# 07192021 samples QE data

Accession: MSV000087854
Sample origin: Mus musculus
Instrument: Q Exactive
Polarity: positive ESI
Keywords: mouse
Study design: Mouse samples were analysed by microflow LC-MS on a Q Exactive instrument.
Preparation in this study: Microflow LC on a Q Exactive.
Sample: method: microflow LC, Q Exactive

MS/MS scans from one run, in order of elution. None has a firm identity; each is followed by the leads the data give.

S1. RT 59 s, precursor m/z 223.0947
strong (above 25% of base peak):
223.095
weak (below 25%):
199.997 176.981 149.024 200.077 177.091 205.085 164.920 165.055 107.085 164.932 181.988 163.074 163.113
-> Ion formula probably C10H16NaO4+. The call may need more than this one scan.

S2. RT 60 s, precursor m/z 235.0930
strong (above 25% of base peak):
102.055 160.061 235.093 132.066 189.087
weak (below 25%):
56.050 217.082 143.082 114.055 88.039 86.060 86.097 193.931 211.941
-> Fragment formulas: 160.061 C6H10NO4+, 132.066 C5H10NO3+, 102.055 C4H8NO2+. [M+H]+ of C8H14N2O6, probably Ethylenediaminetriacetic acid, O=C(O)CNCCN(CC(=O)O)CC(=O)O. Likely class: Carboxylic acids and derivatives. Confidence 0.71.
Structure candidates for C8H14N2O6 [M+H]+, most likely first: 71% Ethylenediaminetriacetic acid, O=C(O)CNCCN(CC(=O)O)CC(=O)O; 29% none of these

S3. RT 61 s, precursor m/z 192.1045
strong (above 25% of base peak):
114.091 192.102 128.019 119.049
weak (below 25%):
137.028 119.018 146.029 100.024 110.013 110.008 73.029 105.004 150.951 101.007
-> Ion formula probably C11H14NO2+.
